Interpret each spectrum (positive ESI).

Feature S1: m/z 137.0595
56.9653=100
137.0597=92 (precursor)
91.0542=49 (C7H7+ loss of CH2O2)
81.0699=31 (C6H9+ loss of C2O2)
109.0649=28 (C7H9O+ loss of CO)
121.0646=16
67.0546=10 (C5H7+ loss of C3H2O2)
95.0492=9 (C6H7O+ loss of C2H2O)
69.0339=9 (C4H5O+ loss of C4H4O)
108.0445=9
79.0544=8 (C6H7+ loss of C2H2O2)
93.0699=8 (C7H9+ loss of CO2)
119.0856=8
109.1013=8
110.0603=8
119.0491=7 (C8H7O+ loss of H2O)
95.0856=7
120.0446=6
72.9374=5
114.9710=5
96.0444=5
80.0493=5
The ion is C8H9O2+. It comes off at 1.6 min.

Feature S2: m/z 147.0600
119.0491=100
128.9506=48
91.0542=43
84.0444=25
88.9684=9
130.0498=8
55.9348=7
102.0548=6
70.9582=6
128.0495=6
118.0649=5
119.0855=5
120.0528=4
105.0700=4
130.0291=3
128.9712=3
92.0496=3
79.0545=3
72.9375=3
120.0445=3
Fragments with one fitting formula: 84.0444 C4H6NO+. It comes off at 1.6 min.

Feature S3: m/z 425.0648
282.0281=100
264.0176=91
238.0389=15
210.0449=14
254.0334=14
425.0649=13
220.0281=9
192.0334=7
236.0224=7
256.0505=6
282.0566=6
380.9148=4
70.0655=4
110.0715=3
Formula candidates: C17H17N2O9S+ 0.48. It comes off at 1.6 min.

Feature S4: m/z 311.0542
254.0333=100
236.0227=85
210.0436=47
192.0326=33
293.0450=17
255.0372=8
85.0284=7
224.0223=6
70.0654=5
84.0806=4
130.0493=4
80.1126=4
Reads as metal adduct ion. It comes off at 1.6 min.

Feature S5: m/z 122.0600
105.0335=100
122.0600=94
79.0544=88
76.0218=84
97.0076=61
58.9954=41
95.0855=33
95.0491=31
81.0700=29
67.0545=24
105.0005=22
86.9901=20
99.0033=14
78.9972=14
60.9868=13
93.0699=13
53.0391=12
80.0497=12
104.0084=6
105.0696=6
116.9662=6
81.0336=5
The ion is C7H8NO+. Possibly formed in the source. It comes off at 1.6 min.

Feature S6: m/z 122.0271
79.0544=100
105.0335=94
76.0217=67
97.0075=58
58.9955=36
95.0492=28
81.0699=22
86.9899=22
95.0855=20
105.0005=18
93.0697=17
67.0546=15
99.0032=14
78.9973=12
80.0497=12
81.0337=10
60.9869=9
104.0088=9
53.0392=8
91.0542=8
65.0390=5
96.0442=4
Neutral losses: NH3 to 105.0005, H2O + NH3 to 86.9899, CH2O2 to 76.0217. It comes off at 1.6 min.

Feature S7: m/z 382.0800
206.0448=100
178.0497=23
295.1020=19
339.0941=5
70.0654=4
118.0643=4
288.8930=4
Formula candidates: C13H20NO10S+ 0.87. Assuming C13H20NO10S+: main product ions: 295.1020 C11H19O9+, 206.0448 C10H8NO4+, 178.0497 C9H8NO3+, 118.0643 C8H8N+, 70.0654 C4H8N+. It comes off at 1.6 min.

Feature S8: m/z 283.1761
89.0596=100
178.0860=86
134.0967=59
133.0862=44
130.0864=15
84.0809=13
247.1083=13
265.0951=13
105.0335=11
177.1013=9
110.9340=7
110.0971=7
Formula candidates: C13H23N4O3+ 0.83. If right, neutral C13H22N4O3, [M+H]+. Assuming C13H23N4O3+: assigned ions: 178.0860 C10H12NO2+, 177.1013 C10H13N2O+, 134.0967 C9H12N+, 130.0864 C6H12NO2+, 110.0971 C7H12N+, 105.0335 C7H5O+, 84.0809 C5H10N+. It comes off at 1.7 min.

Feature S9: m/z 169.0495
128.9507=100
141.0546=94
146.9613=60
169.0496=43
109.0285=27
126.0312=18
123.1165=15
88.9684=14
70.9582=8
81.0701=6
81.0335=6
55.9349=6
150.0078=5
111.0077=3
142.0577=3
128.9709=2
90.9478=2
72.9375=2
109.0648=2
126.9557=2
Likely formula C8H8O4 ([M+H]+, ion C8H9O4+). It comes off at 1.7 min.

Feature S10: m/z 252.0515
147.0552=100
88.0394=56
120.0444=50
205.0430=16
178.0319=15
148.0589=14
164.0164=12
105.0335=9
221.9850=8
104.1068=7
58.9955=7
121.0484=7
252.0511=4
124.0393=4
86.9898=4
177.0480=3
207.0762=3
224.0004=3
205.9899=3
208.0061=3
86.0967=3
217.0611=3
Fragments with one fitting formula: 88.0394 C3H6NO2+. It comes off at 1.7 min.

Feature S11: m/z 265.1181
130.0499=100 (C5H8NO3+ (*C(CCC(N)=O)C(=O)O))
162.0550=96 (C9H8NO2+)
198.0504=33
84.0445=25 (C4H6NO+)
190.0498=19 (C10H8NO3+ loss of C3H9NO)
91.0543=17 (C7H7+ benzyl/tropylium)
132.0445=16 (C8H6NO+)
136.0758=14 (C8H10NO+ (*NC(=O)Cc1ccccc1))
247.0865=13
134.0965=12 (C9H12N+)
129.0653=12 (C5H9N2O2+)
147.0759=11 (C5H11N2O3+ (*NC(CCC(N)=O)C(=O)O))
178.0872=11 (C10H12NO2+ loss of C3H5NO2)
219.0606=8
248.0376=4
163.0589=3
146.0608=3
120.0448=3
242.0406=3
120.0808=3
178.0328=3
101.0713=2
Likely Phenylacetylglutamine, NC(=O)CCC(NC(=O)Cc1ccccc1)C(=O)O (C13H16N2O4, [M+H]+). Class: Carboxylic acids and derivatives. It comes off at 1.7 min.
Possible structures for C13H16N2O4 [M+H]+ (probability): 0.82 Phenylacetylglutamine, NC(=O)CCC(NC(=O)Cc1ccccc1)C(=O)O; 0.18 something else

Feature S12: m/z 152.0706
110.0601=100 (C6H8NO+ loss of C2H2O)
95.0854=28
152.0712=26 (precursor)
107.0494=19 (C7H7O+ loss of CH3NO)
111.9687=15
70.9423=14
93.0701=12 (C7H9+ loss of CHNO2)
91.0543=11 (C7H7+ loss of CH3NO2)
79.0545=7 (C6H7+ loss of C2H3NO2)
107.0858=7
81.0703=7 (C6H9+ loss of C2HNO2)
67.0548=6 (C5H7+ loss of C3H3NO2)
70.9584=5
57.0341=5 (C3H5O+ loss of C5H5NO)
111.9848=5
123.0808=5
98.0606=5 (C5H8NO+ loss of C3H2O)
129.9797=5
111.0442=4 (C6H7O2+ loss of C2H3N)
84.0447=4 (C4H6NO+ loss of C4H4O)
55.0548=4
134.0601=4
Likely formula C8H9NO2 ([M+H]+, ion C8H10NO2+). It comes off at 1.7 min.
Possible structures for C8H9NO2 [M+H]+ (probability): 0.49 Acetaminophen, CC(=O)Nc1ccc(O)cc1; 0.13 3-Acetamidophenol, CC(=O)Nc1cccc(O)c1; 0.03 N-(6-oxocyclohexa-1,4-dien-1-yl)acetamide, CC(=O)NC1=CCC=CC1=O; 0.35 something else

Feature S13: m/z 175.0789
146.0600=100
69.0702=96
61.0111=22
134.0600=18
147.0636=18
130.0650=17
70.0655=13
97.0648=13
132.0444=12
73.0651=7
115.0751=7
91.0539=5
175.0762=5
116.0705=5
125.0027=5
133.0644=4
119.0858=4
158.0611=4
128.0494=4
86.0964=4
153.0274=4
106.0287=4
Fragments with one fitting formula: 97.0648 C6H9O+, 73.0651 C4H9O+, 69.0702 C5H9+. It comes off at 1.8 min.

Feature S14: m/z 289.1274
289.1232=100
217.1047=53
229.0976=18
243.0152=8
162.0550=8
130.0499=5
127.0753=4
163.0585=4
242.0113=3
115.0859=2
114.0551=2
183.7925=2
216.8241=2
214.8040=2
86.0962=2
Fragments with one fitting formula: 130.0499 C5H8NO3+, 127.0753 C7H11O2+. It comes off at 1.8 min.

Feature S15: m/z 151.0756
110.0601=100
151.0745=75 (precursor)
105.0698=62 (C8H9+ loss of CH2O2)
91.0543=52 (C7H7+ loss of C2H4O2)
95.0857=35 (C7H11+ loss of C2O2)
109.0649=32 (C7H9O+ loss of C2H2O)
81.0701=30 (C6H9+ loss of C3H2O2)
123.0807=26 (C8H11O+ loss of CO)
119.0493=15 (C8H7O+ loss of CH4O)
123.0442=12 (C7H7O2+ loss of C2H4)
67.0546=12 (C5H7+ loss of C4H4O2)
79.0546=9 (C6H7+ loss of C3H4O2)
95.0490=7 (C6H7O+ loss of C3H4O)
136.9070=6
62.9237=5
The ion is C9H11O2+. It comes off at 1.8 min.

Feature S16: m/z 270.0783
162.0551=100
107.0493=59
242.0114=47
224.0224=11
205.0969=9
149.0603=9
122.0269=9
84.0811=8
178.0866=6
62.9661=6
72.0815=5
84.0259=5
Fragments with one fitting formula: 107.0493 C7H7O+, 84.0811 C5H10N+, 72.0815 C4H10N+. It comes off at 1.8 min.

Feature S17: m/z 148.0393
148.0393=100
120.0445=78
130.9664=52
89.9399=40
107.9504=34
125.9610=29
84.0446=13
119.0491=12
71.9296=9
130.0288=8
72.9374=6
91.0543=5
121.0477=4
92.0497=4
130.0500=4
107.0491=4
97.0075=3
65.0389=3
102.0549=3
Tentative composition C8H6NO2+. This spectrum alone may not be enough to confirm it. It comes off at 1.8 min.

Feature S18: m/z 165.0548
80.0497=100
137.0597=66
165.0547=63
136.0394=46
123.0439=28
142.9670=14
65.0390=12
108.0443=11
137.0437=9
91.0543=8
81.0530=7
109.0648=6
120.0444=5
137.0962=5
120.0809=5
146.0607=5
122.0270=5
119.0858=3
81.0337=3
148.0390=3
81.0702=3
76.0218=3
Tentative composition C9H9O3+. It comes off at 1.9 min.

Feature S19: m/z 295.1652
136.0757=100 (C8H10NO+)
150.0775=34
231.1127=30 (C13H15N2O2+ loss of C2H8O2)
155.1064=7 (C9H15O2+)
295.1666=7 (precursor)
128.0705=7 (C6H10NO2+)
121.0652=5 (C8H9O+)
207.1142=5
191.8686=5
86.0968=4 (C5H12N+)
215.2326=4
172.2158=4
119.0486=4
130.9248=3
Likely formula C15H22N2O4 ([M+H]+, ion C15H23N2O4+). Class: Carboxylic acids and derivatives. It comes off at 1.9 min.
Possible structures for C15H22N2O4 [M+H]+ (probability): 0.23 H-Tyr-Ile-OH, CCC(C)C(NC(=O)C(N)Cc1ccc(O)cc1)C(=O)O; 0.12 H-Tyr-Leu-OH, CC(C)CC(NC(=O)C(N)Cc1ccc(O)cc1)C(=O)O; 0.65 something else

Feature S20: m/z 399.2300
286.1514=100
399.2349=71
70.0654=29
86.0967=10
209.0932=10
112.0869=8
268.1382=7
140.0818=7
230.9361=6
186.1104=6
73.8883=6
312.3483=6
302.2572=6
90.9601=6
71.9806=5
Fragments with one fitting formula: 140.0818 C6H10N3O+, 112.0869 C5H10N3+, 86.0967 C5H12N+, 70.0654 C4H8N+. It comes off at 1.9 min.

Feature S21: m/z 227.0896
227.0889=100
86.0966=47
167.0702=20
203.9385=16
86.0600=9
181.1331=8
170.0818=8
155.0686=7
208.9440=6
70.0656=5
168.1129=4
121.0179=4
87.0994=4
Fragments with one fitting formula: 170.0818 C8H12NO3+, 86.0600 C4H8NO+, 70.0656 C4H8N+. It comes off at 1.9 min.

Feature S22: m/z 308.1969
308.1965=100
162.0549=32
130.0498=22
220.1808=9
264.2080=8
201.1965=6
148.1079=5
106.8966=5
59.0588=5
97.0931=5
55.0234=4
Neutral losses: CO2 to 264.2080. Formula candidates: C16H26N3O3+ 0.87. If right, neutral C16H25N3O3, [M+H]+. Assuming C16H26N3O3+: main product ions: 264.2080 C15H26N3O+, 220.1808 C13H22N3+, 162.0549 C9H8NO2+, 148.1079 C5H14N3O2+, 130.0498 C5H8NO3+. It comes off at 1.9 min.

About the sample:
Species: Mus musculus
Acquired on: Q Exactive
Material: kidney
Extract: methanol-water (1:1)
Sex: female
Method: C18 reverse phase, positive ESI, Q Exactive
Study: ABX 3D Mouse Plates 17-21
Repository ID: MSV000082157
